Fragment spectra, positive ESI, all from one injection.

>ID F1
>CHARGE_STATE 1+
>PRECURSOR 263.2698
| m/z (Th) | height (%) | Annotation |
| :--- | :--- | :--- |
| 104.9925 | 11.2 |  |
| 123.0807 | 2.2 |  |
| 132.1387 | 100.0 | C7H18NO+ loss of C7H17NO |
| 137.0965 | 2.1 |  |
| 175.1127 | 2.0 |  |
| 203.1073 | 2.3 |  |
| 217.1226 | 2.7 |  |
| 217.1595 | 2.3 |  |
| 245.1179 | 2.7 |  |
| 245.1543 | 5.3 |  |
| 245.2270 | 2.4 |  |
END
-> Best ion formula, uncertain: C14H35N2O2+. Eluted at 845 s.

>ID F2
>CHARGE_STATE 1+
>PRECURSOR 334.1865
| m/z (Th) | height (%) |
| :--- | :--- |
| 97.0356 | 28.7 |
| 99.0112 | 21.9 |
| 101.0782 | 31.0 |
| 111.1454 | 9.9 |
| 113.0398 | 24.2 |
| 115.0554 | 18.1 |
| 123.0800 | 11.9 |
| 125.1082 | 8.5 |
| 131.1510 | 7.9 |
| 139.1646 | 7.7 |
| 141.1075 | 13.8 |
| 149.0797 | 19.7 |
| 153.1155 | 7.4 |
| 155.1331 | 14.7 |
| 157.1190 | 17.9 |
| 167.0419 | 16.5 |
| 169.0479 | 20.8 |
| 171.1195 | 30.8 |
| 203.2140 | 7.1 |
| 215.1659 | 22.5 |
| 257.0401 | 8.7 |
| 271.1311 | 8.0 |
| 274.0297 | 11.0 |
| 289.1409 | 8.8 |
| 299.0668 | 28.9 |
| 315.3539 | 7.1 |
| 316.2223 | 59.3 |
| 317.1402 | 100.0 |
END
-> Low-mass fragments fit 125.1082 C7H13N2+. Eluted at 853 s.

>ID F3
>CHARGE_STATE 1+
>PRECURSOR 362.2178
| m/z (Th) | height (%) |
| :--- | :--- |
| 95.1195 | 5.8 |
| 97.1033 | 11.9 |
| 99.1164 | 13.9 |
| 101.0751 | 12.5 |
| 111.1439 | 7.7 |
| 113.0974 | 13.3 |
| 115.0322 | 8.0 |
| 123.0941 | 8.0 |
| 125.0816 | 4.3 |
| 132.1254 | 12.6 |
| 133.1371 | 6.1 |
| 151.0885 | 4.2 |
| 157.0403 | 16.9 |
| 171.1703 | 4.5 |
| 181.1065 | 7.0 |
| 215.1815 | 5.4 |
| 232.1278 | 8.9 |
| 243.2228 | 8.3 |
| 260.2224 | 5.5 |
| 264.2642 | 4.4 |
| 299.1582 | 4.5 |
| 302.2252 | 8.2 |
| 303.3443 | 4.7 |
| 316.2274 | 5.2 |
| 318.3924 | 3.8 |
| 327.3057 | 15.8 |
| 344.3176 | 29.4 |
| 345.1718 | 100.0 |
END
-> The ion is C17H32NO7+. A better scan would help confirm this. Eluted at 853 s.

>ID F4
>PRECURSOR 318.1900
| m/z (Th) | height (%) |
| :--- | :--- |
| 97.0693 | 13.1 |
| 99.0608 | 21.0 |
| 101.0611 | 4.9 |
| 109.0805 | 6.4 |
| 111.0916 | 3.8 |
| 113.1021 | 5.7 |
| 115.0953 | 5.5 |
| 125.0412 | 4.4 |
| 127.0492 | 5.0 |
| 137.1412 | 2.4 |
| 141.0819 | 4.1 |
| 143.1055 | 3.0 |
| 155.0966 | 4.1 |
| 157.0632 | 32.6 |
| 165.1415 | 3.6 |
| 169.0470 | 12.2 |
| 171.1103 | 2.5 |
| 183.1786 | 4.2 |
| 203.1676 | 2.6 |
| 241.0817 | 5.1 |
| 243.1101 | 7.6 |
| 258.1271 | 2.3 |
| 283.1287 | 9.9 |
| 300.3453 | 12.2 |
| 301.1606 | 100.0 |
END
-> Best ion formula, uncertain: C15H28NO6+. A better scan would help confirm this. Eluted at 858 s.

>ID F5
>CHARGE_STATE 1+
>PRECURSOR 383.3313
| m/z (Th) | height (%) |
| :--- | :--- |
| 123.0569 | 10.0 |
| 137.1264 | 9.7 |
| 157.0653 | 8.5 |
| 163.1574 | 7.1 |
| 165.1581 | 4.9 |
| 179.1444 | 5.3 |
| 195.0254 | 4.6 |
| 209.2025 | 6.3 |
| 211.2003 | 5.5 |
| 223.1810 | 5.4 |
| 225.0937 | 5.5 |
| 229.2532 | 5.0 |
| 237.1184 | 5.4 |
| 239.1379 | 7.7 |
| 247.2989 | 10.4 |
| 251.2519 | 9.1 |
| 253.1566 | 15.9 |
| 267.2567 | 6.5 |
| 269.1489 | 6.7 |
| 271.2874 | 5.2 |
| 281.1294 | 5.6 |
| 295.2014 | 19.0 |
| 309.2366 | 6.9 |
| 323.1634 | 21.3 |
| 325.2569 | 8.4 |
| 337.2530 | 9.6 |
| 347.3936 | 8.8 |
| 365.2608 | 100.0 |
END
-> Best ion formula, uncertain: C27H43O+. A better scan would help confirm this. Eluted at 859 s.

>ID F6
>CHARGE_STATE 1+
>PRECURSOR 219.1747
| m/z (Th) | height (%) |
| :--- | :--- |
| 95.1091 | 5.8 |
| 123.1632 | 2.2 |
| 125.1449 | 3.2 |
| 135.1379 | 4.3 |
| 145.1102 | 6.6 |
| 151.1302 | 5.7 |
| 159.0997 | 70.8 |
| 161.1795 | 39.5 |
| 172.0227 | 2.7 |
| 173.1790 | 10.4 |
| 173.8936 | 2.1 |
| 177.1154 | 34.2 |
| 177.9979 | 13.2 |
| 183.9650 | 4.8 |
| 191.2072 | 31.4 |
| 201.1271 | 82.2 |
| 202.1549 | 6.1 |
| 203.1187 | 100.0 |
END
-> Best ion formula, uncertain: C15H23O+. A better scan would help confirm this. Much of the strong signal is not assigned to this ion. Eluted at 870 s.

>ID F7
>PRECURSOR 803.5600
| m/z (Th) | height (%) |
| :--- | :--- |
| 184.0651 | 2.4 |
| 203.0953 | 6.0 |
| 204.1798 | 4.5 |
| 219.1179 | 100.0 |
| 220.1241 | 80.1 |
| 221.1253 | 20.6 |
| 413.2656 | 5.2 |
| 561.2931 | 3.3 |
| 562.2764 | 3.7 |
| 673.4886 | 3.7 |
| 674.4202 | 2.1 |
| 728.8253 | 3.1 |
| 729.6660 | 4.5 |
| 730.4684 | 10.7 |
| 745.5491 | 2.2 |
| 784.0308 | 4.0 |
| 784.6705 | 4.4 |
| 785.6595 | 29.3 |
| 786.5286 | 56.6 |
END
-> Tentatively Irganox 3114, CC(C)(C)c1cc(Cn2c(=O)n(Cc3cc(C(C)(C)C)c(O)c(C(C)(C)C)c3)c(=O)n(Cc3cc(C(C)(C)C)c(O)c(C(C)(C)C)c3)c2=O)cc(C(C)(C)C)c1O or a related isomer (C48H69N3O6, [M+NH4]+). The selected precursor is its M+2 isotope peak. Eluted at 871 s.

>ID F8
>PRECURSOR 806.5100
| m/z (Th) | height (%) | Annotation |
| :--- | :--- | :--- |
| 241.1165 | 6.8 | C9H18N2NaO4+ |
| 370.1555 | 45.1 |  |
| 588.3709 | 100.0 | C37H50NO5+ |
| 589.3635 | 2.7 |  |
| 788.6205 | 3.7 |  |
| 789.5635 | 2.2 |  |
END
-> Ion C48H69N3NaO6+, likely [M+Na]+ of C48H69N3O6; structure open. Likely class: Benzene and substituted derivatives. A better scan would help confirm this. Eluted at 872 s.
Possible structures for C48H69N3O6 [M+Na]+ (probability): Irganox 3114, CC(C)(C)c1cc(Cn2c(=O)n(Cc3cc(C(C)(C)C)c(O)c(C(C)(C)C)c3)c(=O)n(Cc3cc(C(C)(C)C)c(O)c(C(C)(C)C)c3)c2=O)cc(C(C)(C)C)c1O (0.30) | none of these (0.70)

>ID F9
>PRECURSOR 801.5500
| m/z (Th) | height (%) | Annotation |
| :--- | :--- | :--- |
| 203.1295 | 5.1 | C11H15N4+ |
| 219.1605 | 100.0 |  |
| 560.2279 | 3.5 |  |
| 728.4260 | 8.1 |  |
| 783.7662 | 15.6 |  |
| 784.5645 | 29.5 |  |
END
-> Tentatively Irganox 3114, CC(C)(C)c1cc(Cn2c(=O)n(Cc3cc(C(C)(C)C)c(O)c(C(C)(C)C)c3)c(=O)n(Cc3cc(C(C)(C)C)c(O)c(C(C)(C)C)c3)c2=O)cc(C(C)(C)C)c1O or a related isomer (C48H69N3O6, [M+NH4]+). A better scan would help confirm this. Eluted at 874 s.
Possible structures for C48H69N3O6 [M+NH4]+ (probability): Irganox 3114, CC(C)(C)c1cc(Cn2c(=O)n(Cc3cc(C(C)(C)C)c(O)c(C(C)(C)C)c3)c(=O)n(Cc3cc(C(C)(C)C)c(O)c(C(C)(C)C)c3)c2=O)cc(C(C)(C)C)c1O (0.28) | none of these (0.72)

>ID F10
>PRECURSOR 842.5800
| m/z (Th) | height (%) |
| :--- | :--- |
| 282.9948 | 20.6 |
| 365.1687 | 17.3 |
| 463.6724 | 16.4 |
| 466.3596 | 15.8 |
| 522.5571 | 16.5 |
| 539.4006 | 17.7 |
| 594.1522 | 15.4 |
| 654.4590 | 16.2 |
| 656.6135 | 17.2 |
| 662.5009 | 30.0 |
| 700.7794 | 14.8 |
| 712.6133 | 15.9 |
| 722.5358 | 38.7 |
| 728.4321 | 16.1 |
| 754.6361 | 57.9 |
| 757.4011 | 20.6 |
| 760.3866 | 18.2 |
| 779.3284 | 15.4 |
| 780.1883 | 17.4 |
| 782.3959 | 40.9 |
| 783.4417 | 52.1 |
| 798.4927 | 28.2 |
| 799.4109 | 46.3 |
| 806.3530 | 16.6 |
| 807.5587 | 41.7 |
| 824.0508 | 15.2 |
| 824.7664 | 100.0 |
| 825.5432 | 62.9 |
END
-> Best ion formula, uncertain: C50H76N5O6+. Another ion of the same compound would help confirm this. Eluted at 875 s.

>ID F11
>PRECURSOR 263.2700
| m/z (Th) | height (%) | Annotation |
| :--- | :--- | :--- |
| 104.9925 | 11.6 |  |
| 132.1387 | 100.0 | C7H18NO+ loss of C7H17NO |
| 203.1068 | 2.2 |  |
| 245.1175 | 3.5 |  |
| 245.1543 | 5.3 |  |
END
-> Best ion formula, uncertain: C14H35N2O2+. Eluted at 889 s.

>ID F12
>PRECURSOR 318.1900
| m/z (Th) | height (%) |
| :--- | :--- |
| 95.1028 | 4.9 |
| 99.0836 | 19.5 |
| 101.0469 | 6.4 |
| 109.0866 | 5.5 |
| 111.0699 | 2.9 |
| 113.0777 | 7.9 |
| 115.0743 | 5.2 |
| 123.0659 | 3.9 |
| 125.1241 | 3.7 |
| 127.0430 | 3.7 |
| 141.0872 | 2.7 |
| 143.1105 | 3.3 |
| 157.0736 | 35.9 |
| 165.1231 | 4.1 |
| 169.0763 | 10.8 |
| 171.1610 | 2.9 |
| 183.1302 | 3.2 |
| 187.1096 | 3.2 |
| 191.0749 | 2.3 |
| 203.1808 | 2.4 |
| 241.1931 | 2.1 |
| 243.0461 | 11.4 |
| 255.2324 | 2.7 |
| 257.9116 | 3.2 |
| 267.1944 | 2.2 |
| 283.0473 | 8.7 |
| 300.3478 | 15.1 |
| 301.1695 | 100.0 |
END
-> The ion is C15H28NO6+. A better scan would help confirm this. Much of the strong signal is not assigned to this ion. Eluted at 894 s.

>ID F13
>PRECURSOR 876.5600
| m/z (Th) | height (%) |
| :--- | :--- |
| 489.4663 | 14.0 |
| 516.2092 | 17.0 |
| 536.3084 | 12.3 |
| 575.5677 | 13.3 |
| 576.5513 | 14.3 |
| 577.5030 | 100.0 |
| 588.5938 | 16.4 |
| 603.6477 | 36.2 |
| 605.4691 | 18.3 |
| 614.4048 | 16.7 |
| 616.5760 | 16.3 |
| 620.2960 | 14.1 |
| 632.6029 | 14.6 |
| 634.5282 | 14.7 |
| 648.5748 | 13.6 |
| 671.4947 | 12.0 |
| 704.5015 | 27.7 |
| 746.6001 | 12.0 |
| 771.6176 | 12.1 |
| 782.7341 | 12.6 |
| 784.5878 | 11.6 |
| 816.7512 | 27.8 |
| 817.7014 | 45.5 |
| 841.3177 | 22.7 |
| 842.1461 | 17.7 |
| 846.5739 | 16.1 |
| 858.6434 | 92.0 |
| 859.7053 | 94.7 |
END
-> A weak lead: PI 36:4, C45H79O13P, [M+NH4]+. Eluted at 897 s.

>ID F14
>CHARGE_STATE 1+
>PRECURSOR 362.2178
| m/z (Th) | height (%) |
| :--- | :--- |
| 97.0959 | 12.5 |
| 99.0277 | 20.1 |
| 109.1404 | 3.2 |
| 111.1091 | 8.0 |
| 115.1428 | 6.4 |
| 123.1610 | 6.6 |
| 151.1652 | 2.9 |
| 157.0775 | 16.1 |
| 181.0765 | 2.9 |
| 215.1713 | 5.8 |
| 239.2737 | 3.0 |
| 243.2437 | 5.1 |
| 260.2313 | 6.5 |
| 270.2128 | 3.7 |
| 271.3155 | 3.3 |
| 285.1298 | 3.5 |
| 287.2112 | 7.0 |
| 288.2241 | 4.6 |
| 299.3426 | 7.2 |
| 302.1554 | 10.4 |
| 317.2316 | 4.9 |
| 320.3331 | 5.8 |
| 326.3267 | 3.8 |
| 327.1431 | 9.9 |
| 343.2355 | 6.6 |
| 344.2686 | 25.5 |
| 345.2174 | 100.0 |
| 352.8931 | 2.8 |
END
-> The ion is C17H32NO7+. A better scan would help confirm this. Eluted at 906 s.

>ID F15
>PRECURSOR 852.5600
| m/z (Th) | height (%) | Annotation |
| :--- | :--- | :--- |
| 113.0604 | 7.4 | C6H9O2+ |
| 123.0802 | 5.3 | C8H11O+ |
| 131.9506 | 4.6 |  |
| 153.1637 | 5.5 | C11H21+ |
| 166.9869 | 5.5 |  |
| 178.7873 | 5.0 |  |
| 184.0738 | 100.0 | C5H15NO4P+ |
| 209.9871 | 5.2 |  |
| 265.7781 | 5.6 |  |
| 283.0211 | 11.9 | C8H12O9P+ |
| 287.2620 | 4.7 |  |
| 296.7041 | 5.2 |  |
| 394.8016 | 5.0 |  |
| 416.6897 | 4.6 |  |
| 434.8563 | 5.5 |  |
| 719.3314 | 5.0 |  |
| 806.1074 | 6.1 |  |
| 840.4733 | 5.0 |  |
| 842.5783 | 4.7 |  |
END
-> Best ion formula, uncertain: C43H83NO13P+. Another ion of the same compound would help confirm this. Eluted at 909 s.

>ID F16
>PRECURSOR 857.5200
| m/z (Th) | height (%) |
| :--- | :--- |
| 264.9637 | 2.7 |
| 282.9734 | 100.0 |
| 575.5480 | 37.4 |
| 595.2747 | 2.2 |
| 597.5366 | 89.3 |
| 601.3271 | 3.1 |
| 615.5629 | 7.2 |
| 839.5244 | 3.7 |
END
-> Probably PI 34:2, C43H79O13P, as [M+Na]+. A better scan would help confirm this. Eluted at 913 s.

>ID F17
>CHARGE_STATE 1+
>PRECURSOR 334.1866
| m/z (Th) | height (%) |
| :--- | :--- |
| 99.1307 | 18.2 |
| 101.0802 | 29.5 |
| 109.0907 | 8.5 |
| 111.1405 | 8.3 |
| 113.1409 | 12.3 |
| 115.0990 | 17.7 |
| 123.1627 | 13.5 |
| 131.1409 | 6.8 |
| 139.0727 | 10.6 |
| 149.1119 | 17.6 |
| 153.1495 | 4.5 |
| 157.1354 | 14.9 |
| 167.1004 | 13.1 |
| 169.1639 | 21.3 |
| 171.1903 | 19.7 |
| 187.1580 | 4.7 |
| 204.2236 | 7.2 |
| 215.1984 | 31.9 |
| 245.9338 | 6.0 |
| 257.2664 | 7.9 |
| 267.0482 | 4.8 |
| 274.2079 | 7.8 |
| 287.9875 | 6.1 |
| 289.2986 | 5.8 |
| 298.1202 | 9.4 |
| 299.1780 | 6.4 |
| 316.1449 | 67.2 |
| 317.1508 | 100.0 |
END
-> Best ion formula, uncertain: C15H28NO7+. A better scan would help confirm this. Eluted at 919 s.

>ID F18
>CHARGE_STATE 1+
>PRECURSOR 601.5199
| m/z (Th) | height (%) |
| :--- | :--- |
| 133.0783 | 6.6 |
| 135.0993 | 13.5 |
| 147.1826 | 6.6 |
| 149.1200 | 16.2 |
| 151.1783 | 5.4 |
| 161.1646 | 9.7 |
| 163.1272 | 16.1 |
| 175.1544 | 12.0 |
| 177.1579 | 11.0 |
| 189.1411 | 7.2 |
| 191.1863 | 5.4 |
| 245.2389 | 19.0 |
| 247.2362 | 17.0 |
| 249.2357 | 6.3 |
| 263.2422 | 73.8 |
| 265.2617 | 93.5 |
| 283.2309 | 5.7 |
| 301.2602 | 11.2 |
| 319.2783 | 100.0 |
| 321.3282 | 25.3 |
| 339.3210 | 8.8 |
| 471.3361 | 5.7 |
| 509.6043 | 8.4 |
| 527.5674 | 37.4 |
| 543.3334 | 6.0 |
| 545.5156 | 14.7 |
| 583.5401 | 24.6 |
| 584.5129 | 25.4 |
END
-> Best ion formula, uncertain: C39H69O4+. Eluted at 923 s.

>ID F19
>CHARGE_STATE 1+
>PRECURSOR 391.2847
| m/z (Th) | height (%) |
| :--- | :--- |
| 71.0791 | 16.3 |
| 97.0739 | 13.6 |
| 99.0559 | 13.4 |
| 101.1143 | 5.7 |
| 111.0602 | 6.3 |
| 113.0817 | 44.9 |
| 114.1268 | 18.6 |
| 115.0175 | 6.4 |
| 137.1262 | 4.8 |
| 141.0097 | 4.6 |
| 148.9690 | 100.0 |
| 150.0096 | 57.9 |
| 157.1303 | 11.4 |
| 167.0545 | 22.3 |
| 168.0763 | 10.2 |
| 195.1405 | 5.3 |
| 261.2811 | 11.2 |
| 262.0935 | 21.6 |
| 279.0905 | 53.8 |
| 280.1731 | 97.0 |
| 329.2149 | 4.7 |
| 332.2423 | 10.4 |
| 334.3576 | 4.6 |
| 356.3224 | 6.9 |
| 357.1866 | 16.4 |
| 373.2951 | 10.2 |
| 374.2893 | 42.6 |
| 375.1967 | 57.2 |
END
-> The ion is C24H39O4+. A better scan would help confirm this. Much of the strong signal is not assigned to this ion. Eluted at 924 s.

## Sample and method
Species: Homo sapiens
Acquired on: LTQ Velos ETD
Study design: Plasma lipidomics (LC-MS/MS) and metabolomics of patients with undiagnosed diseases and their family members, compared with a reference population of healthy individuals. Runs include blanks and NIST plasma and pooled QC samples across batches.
Method: LC-MS/MS lipidomics, positive mode
Material: blood plasma
Dataset: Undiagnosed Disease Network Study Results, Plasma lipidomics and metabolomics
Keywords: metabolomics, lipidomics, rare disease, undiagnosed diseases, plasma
